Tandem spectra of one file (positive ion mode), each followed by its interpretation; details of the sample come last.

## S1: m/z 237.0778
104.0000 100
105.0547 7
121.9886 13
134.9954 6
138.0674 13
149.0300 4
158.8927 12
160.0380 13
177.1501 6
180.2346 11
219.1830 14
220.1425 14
Tentatively reproxalap, CC(C)(O)c1nc2ccc(Cl)cc2cc1N (C12H13ClN2O, [M+H]+). A better scan would help confirm this. Estimated probability 0.58. RT = 16.4 min.
Ranked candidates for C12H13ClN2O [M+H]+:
- reproxalap, CC(C)(O)c1nc2ccc(Cl)cc2cc1N: 0.58
- not listed: 0.42

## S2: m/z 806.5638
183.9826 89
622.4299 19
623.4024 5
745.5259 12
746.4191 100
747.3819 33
Tentative composition C46H81NO8P+. A better scan would help confirm this. Some main peaks are unassigned, so the spectrum may be mixed. RT = 17.4 min

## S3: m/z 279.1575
149.0230 100 C8H5O3+
Ion C16H23O4+, likely [M+H]+ of C16H22O4; structure open. Class: Benzene and substituted derivatives. Estimated probability 0.80. RT = 15.9 min.
Ranked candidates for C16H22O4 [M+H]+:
- Dibutyl phthalate, CCCCOC(=O)c1ccccc1C(=O)OCCCC: 0.29
- Diisobutyl phthalate, CC(C)COC(=O)c1ccccc1C(=O)OCC(C)C: 0.08
- Octyl hydrogen phthalate, CCCCCCCCOC(=O)c1ccccc1C(=O)O: 0.06
- not listed: 0.57

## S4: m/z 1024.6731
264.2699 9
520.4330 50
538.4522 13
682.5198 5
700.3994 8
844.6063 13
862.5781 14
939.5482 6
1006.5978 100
Tentative composition C52H98NO18+. Some main peaks are unassigned, so the spectrum may be mixed. RT = 17.5 min

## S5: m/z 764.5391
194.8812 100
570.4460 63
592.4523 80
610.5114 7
Tentative composition C40H79NO10P+. A better scan would help confirm this. RT = 15.8 min

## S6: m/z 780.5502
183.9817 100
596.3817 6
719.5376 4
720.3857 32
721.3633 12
Tentative composition C44H79NO8P+. Some main peaks are unassigned, so the spectrum may be mixed. RT = 17.3 min

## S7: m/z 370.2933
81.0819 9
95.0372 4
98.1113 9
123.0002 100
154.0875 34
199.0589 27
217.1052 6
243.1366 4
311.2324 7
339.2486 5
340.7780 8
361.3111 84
Tentative composition C21H40NO4+. A better scan would help confirm this. Some main peaks are unassigned, so the spectrum may be mixed. RT = 15.9 min

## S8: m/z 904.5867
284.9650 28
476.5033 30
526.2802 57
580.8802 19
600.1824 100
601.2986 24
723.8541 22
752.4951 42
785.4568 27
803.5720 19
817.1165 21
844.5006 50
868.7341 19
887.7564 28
Tentative composition C47H87NO13P+. A better scan would help confirm this. Some main peaks are unassigned, so the spectrum may be mixed. RT = 16.7 min

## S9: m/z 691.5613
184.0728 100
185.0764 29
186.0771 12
Likely inorganic or metal-containing ion. A better scan would help confirm this. Estimated probability 0.78. RT = 16.9 min

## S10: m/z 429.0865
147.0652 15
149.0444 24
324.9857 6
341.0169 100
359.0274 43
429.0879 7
Likely siloxane background ion. Estimated probability 0.95. RT = 16.0 min

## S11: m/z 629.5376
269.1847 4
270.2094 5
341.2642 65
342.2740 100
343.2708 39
Tentative composition C41H71O4+. The selected precursor is its M+2 isotope peak. RT = 16.9 min

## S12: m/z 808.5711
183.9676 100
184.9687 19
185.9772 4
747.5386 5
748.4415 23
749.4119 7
Tentative composition C46H81NO8P+. The selected precursor is its M+2 isotope peak. RT = 17.4 min

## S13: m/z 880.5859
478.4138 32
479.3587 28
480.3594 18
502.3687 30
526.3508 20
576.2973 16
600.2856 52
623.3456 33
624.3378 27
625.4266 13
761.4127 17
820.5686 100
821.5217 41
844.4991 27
Tentative composition C45H87NO13P+. A better scan would help confirm this. RT = 17.1 min

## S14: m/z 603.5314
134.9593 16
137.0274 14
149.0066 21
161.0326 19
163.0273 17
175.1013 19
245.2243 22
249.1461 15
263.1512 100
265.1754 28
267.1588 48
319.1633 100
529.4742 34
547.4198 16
Tentative composition C39H71O4+. RT = 16.9 min

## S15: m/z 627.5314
91.0537 18 C7H7+
93.0693 11 C7H9+
95.0850 29 C7H11+
97.1007 10 C7H13+
105.0694 18 C8H9+
109.1007 18 C8H13+
119.0852 23 C9H11+
121.1007 10 C9H13+
123.1164 11 C9H15+
133.1008 17 C10H13+
203.1788 21 C15H23+
341.3039 100 C21H41O3+
395.3143 11 C24H43O4+
627.5334 42 precursor
Tentative composition C41H71O4+. RT = 16.9 min

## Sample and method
Mass spectrometer: LTQ Velos ETD
Study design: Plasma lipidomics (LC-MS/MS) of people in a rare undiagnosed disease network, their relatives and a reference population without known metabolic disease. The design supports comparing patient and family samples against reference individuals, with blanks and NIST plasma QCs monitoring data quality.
Method: LC-MS/MS lipidomics positive mode
Run type: pooled QC
Dataset: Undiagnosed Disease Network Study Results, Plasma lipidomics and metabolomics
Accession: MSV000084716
